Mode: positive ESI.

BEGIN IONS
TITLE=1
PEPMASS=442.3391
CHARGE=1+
57.0346 10 C3H5O+
59.0501 100 C3H7O+
117.0915 33 C6H13O2+
161.0704 7
175.1328 9 C9H19O3+
177.0652 5
187.0497 5
205.0604 8
251.1834 4
299.0966 4
330.0616 4
END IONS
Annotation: Likely PPG (7), CC(O)COC(C)COC(C)COC(C)COC(C)COC(C)COC(C)CO (C21H44O8, [M+NH4]+). Class: Organooxygen compounds. A better scan would help confirm this. Retention 44.6 min.
Possible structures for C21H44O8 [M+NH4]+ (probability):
  PPG (7), CC(O)COC(C)COC(C)COC(C)COC(C)COC(C)COC(C)CO: 0.81
  other: 0.19

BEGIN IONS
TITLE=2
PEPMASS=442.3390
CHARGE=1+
59.0501 100 C3H7O+
70.9235 5
91.8778 6
117.0913 31 C6H13O2+
364.9397 5
387.1120 5
410.2460 5
END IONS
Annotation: Likely PPG (7), CC(O)COC(C)COC(C)COC(C)COC(C)COC(C)COC(C)CO (C21H44O8, [M+NH4]+). A better scan would help confirm this. Retention 44.7 min.
Possible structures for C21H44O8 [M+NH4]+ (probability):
  PPG (7), CC(O)COC(C)COC(C)COC(C)COC(C)COC(C)COC(C)CO: 0.81
  other: 0.19

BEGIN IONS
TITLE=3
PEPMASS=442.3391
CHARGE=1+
57.0345 7 C3H5O+
59.0501 100 C3H7O+
64.0084 3
74.9628 4
117.0912 30 C6H13O2+
175.1331 6 C9H19O3+
177.0664 5
306.7944 4
347.7881 5
380.3984 4
END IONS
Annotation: Likely PPG (7), CC(O)COC(C)COC(C)COC(C)COC(C)COC(C)COC(C)CO (C21H44O8, [M+NH4]+). Class: Organooxygen compounds. A better scan would help confirm this. Retention 44.8 min.
Possible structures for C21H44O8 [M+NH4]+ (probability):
  PPG (7), CC(O)COC(C)COC(C)COC(C)COC(C)COC(C)COC(C)CO: 0.81
  other: 0.19

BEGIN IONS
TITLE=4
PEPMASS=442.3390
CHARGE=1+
57.0347 11
59.0501 100 C3H7O+
68.8826 5
117.0912 37 C6H13O2+
169.8678 6
177.0649 8
201.1441 6
242.0296 6
307.7633 6
410.2444 9
END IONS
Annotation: Likely PPG (7), CC(O)COC(C)COC(C)COC(C)COC(C)COC(C)COC(C)CO (C21H44O8, [M+NH4]+). Class: Organooxygen compounds. A better scan would help confirm this. Retention 44.8 min.
Possible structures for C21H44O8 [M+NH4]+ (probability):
  PPG (7), CC(O)COC(C)COC(C)COC(C)COC(C)COC(C)COC(C)CO: 0.81
  other: 0.19

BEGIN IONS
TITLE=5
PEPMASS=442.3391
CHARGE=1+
57.8961 5
59.0501 100 C3H7O+
94.9362 6
117.0913 27 C6H13O2+
175.1328 6 C9H19O3+
177.0657 8
198.1705 6
364.8234 6
410.2432 8
END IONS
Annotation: Likely PPG (7), CC(O)COC(C)COC(C)COC(C)COC(C)COC(C)COC(C)CO (C21H44O8, [M+NH4]+). A better scan would help confirm this. Retention 44.8 min.
Possible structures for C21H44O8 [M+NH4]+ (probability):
  PPG (7), CC(O)COC(C)COC(C)COC(C)COC(C)COC(C)COC(C)CO: 0.81
  other: 0.19

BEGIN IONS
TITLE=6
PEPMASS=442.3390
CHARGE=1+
57.0344 6 C3H5O+
59.0501 100 C3H7O+
88.0479 4
117.0914 28 C6H13O2+
141.9396 5
177.0656 9
182.9089 5
313.9363 4
353.0515 4
END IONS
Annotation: Likely PPG (7), CC(O)COC(C)COC(C)COC(C)COC(C)COC(C)COC(C)CO (C21H44O8, [M+NH4]+). Class: Organooxygen compounds. A better scan would help confirm this. Retention 44.9 min.
Possible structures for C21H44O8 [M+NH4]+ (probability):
  PPG (7), CC(O)COC(C)COC(C)COC(C)COC(C)COC(C)COC(C)CO: 0.81
  other: 0.19

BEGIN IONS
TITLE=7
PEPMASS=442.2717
57.0344 8 C3H5O+
59.0501 100 C3H7O+
87.8755 4
117.0912 30 C6H13O2+
121.1396 5
143.8932 4
150.0320 4
177.0662 9 C9H9N2O2+
183.0009 5
261.7423 5
264.7327 5
268.8154 5
270.9633 5
442.2722 12 C25H36N3O4+ (precursor)
END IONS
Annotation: Best ion formula, uncertain: C25H36N3O4+. The call may need more than this one scan. Retention 44.9 min.

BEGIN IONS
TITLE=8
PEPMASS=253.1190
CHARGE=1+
86.0971 53 C5H12N+
91.8766 9
207.1127 100 C11H15N2O2+ (CH2O2 lost)
212.1472 15
END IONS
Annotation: C12H17N2O4+; most likely C12H16N2O4 as [M+H]+. No structure assigned. Class: Carboxylic acids and derivatives. Retention 44.9 min.

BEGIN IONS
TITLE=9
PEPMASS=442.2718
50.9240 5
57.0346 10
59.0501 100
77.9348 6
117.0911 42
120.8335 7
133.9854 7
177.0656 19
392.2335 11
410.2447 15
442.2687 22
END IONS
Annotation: Losses from the precursor: CH4O to 410.2447. Fragments with one fitting formula: 117.0911 C6H13O2+. Retention 44.9 min.

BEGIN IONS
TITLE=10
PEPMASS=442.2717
54.9970 5
57.0346 11
59.0501 100 C3H7O+
91.8833 11
117.0912 35 C6H13O2+
175.1331 7 C9H19O3+
177.0657 23 C9H9N2O2+
201.0663 8 C11H9N2O2+
337.0777 6
392.2345 14 C24H30N3O2+ (CH6O2 lost)
410.2439 11 C24H32N3O3+ (CH4O lost)
424.2610 10 C25H34N3O3+ (H2O lost)
442.2709 13 C25H36N3O4+ (precursor)
END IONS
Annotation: Best ion formula, uncertain: C25H36N3O4+. The call may need more than this one scan. Retention 45.0 min.

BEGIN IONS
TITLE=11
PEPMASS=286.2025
50.9013 5
70.0659 5 C4H8N+
100.0959 5
120.0810 14 C8H10N+
194.2116 6
198.1849 100 C12H24NO+ (C3H4O3 lost)
240.1956 25 C14H26NO2+ (CH2O2 lost)
244.1912 13 C13H26NO3+ (C2H2O lost)
245.1283 15
271.1131 7
276.3444 6
END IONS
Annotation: Best ion formula, uncertain: C15H28NO4+. Class: Carboxylic acids and derivatives. Retention 45.0 min.

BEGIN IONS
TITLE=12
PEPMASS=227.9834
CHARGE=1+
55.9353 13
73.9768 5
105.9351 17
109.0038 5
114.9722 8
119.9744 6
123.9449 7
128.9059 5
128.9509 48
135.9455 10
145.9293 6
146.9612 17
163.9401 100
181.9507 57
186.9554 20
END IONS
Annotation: Likely inorganic or metal-containing ion. Retention 45.0 min.

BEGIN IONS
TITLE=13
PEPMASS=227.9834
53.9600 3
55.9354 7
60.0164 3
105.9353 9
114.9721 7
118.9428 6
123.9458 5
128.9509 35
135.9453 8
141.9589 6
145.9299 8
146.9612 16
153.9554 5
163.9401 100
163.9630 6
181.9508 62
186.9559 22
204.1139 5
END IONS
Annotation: Likely inorganic or metal-containing ion. Retention 45.0 min.

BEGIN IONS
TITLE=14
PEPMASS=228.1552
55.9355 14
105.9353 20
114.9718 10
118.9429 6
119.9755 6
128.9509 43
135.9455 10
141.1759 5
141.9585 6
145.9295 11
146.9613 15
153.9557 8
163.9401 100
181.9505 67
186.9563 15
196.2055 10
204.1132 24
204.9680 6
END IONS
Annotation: Likely inorganic or metal-containing ion. Retention 45.1 min.

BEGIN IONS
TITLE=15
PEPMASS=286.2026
57.9867 5
81.9139 7
89.9415 5
91.8760 12
120.0809 12 C8H10N+
198.1853 100 C12H24NO+ (C3H4O3 lost)
240.1953 27 C14H26NO2+ (CH2O2 lost)
244.1906 7 C13H26NO3+ (C2H2O lost)
245.1283 13
END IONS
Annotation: Best ion formula, uncertain: C15H28NO4+. Class: Carboxylic acids and derivatives. Retention 45.1 min.

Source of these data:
Organism: Streptomyces coelicolor
Mass spectrometer: Diones UltiMate 3000
Preparation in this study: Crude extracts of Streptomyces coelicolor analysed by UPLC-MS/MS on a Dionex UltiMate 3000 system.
Dataset: Streptomyces data August 2019
